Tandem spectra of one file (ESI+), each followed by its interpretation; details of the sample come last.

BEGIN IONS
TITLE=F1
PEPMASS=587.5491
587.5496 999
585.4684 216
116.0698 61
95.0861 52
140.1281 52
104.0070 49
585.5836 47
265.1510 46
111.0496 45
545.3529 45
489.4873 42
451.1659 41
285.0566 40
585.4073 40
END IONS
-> Best ion formula, uncertain: C36H72N2NaO2+. This ion alone may not settle the call. tR 10.7 min.

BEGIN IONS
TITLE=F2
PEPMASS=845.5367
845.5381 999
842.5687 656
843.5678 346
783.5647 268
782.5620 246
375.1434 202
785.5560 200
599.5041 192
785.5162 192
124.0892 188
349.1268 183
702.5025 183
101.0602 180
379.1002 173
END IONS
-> Losses from the precursor: C2H4O2 to 785.5162. Fragments with one fitting formula: 101.0602 C5H9O2+. tR 10.7 min.

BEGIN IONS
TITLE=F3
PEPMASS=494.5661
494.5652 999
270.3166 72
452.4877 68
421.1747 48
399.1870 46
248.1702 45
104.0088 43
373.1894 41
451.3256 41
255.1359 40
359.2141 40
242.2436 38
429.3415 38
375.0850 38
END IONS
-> Best ion formula, uncertain: C34H72N+. tR 10.9 min.

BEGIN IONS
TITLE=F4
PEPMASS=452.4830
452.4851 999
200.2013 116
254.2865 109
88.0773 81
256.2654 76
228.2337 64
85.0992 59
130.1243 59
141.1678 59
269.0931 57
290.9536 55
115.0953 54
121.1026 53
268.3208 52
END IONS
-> Best ion formula, uncertain: C30H62NO+. This scan alone may not settle the call. tR 10.9 min.

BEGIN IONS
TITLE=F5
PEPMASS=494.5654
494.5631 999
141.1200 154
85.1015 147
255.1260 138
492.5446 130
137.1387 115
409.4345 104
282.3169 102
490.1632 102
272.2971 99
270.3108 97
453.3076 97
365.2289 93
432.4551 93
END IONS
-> Best ion formula, uncertain: C34H72N+. tR 11.7 min.

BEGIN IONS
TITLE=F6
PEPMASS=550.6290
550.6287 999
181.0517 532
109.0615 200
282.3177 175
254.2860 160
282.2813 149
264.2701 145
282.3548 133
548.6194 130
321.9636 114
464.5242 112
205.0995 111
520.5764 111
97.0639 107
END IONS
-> Best ion formula, uncertain: C38H80N+. This scan alone may not settle the call. Some main peaks are unassigned, so the spectrum may be mixed. tR 11.8 min.

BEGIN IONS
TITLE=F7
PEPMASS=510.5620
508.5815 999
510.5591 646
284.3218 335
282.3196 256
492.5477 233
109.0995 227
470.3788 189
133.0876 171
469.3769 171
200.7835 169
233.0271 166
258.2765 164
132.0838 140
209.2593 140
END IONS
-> Losses from the precursor: H2O to 492.5477. tR 11.9 min.

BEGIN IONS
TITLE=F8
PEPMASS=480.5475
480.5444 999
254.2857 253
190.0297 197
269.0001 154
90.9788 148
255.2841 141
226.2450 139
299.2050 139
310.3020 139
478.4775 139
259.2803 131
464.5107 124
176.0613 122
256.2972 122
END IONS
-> Best ion formula, uncertain: C33H70N+. This scan alone may not settle the call. Some main peaks are unassigned, so the spectrum may be mixed. tR 12.0 min.

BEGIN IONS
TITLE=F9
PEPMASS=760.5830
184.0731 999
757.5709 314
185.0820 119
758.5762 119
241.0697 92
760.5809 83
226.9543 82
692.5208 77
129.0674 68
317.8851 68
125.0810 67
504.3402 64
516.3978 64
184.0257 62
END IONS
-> Likely the lipid PC 34:1 (C42H82NO8P, [M+H]+). Estimated probability 0.75. tR 12.5 min.
Assigned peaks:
m/z 760.5809 C42H83NO8P+ (precursor)
m/z 692.5208 C37H75NO8P+ loss of C5H8
m/z 504.3402 C26H51NO6P+
m/z 184.0731 C5H15NO4P+

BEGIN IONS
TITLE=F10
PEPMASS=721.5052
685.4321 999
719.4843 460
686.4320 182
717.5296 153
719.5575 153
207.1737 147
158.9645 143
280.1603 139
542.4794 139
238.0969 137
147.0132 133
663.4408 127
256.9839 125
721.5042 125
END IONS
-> Best ion formula, uncertain: C44H70N2O4P+. This ion alone may not settle the call. Some main peaks are unassigned, so the spectrum may be mixed. tR 12.9 min.

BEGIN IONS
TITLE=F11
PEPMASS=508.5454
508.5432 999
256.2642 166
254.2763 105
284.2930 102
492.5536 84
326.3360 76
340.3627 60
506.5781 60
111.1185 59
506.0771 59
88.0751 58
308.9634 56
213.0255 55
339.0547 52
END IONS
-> Best ion formula, uncertain: C34H70NO+. tR 12.9 min.

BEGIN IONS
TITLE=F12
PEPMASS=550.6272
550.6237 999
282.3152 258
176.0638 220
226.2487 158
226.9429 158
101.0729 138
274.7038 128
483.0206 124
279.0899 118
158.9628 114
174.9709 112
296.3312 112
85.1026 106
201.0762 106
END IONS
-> Best ion formula, uncertain: C38H80N+. Some main peaks are unassigned, so the spectrum may be mixed. tR 12.9 min.

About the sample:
Organism listed for the study: Homo sapiens
Mass spectrometer: maXis
Preparation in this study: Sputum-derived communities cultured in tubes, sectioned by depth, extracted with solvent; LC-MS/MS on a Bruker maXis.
Material: sputum culture section
Treatment: tobramycin
Study: 3D WinCF Tubes
